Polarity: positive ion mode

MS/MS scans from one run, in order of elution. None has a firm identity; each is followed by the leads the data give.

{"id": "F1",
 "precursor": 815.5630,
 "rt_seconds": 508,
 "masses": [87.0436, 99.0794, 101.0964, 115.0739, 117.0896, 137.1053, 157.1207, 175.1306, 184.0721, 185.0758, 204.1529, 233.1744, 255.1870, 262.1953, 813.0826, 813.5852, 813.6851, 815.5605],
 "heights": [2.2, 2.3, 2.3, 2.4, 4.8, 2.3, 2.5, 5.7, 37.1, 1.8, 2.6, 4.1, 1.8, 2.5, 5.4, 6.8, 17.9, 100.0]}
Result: Small ions: 101.0964 C6H13O+, 87.0436 C4H7O2+. Formula: undetermined. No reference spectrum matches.

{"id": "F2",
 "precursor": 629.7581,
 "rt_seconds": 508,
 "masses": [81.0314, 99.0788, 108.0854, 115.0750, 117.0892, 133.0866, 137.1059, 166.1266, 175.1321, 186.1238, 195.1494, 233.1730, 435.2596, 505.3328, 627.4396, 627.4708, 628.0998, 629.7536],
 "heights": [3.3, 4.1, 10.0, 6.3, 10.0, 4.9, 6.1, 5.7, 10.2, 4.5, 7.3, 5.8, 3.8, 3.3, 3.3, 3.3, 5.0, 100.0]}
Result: Small ions: 115.0750 C6H11O2+. Formula: undetermined. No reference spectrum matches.

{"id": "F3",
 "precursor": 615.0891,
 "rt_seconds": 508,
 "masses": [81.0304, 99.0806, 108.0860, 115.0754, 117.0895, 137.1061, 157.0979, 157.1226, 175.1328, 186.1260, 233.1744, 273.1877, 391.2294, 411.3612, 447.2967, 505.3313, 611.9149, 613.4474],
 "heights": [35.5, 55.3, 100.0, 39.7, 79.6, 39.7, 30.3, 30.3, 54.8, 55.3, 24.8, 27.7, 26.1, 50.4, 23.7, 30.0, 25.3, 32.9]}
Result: Small ions: 157.1226 C9H17O2+, 115.0754 C6H11O2+, 99.0806 C6H11O+. Formula: undetermined. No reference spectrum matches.

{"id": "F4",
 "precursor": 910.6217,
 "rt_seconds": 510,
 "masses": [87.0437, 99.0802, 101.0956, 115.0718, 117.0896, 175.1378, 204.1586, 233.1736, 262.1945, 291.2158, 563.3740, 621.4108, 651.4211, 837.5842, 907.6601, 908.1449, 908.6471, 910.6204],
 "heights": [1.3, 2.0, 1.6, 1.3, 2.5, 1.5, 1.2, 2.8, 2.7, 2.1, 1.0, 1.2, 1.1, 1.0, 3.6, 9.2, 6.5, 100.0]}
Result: Small ions: 99.0802 C6H11O+, 87.0437 C4H7O2+. Formula: undetermined. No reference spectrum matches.

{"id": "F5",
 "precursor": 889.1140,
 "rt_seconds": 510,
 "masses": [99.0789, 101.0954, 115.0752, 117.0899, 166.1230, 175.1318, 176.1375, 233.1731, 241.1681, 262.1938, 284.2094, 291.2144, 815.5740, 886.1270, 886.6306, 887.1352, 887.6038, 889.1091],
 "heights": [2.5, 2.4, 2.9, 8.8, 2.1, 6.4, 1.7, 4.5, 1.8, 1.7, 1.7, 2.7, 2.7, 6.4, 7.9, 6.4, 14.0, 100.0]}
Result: Small ions: 166.1230 C10H16NO+, 115.0752 C6H11O2+. Formula: undetermined. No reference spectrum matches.

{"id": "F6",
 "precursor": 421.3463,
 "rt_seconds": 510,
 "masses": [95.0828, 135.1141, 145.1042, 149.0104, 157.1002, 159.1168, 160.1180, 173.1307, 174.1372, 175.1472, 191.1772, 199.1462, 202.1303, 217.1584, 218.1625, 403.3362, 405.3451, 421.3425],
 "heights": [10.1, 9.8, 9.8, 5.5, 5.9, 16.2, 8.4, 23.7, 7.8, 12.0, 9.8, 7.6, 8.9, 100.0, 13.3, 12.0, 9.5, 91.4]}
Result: Mass differences fit H2O to 403.3362. Tentative formulas, best first: C30H45O+ (score 0.85, explains 34%). If C30H45O+: fragments: 403.3362 C30H43+, 217.1584 C15H21O+, 175.1472 C13H19+, 159.1168 C12H15+, 157.1002 C12H13+. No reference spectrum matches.

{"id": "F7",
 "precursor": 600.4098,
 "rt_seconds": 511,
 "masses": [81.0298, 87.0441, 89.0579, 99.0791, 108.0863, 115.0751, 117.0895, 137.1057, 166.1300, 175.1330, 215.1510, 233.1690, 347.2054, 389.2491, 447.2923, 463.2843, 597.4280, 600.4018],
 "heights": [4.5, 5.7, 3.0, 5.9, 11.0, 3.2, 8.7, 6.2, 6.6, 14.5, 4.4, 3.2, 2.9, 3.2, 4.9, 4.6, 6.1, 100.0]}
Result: Small ions: 115.0751 C6H11O2+, 87.0441 C4H7O2+. Formula: undetermined. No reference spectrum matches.

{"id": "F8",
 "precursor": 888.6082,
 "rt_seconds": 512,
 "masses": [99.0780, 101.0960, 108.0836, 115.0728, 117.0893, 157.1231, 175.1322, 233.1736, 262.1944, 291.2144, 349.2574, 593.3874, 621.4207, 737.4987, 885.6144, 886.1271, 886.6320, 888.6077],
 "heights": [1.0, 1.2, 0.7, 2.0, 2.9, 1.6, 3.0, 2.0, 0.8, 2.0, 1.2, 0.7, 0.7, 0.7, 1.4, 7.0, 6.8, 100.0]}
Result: Small ions: 101.0960 C6H13O+. Formula: undetermined. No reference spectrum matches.
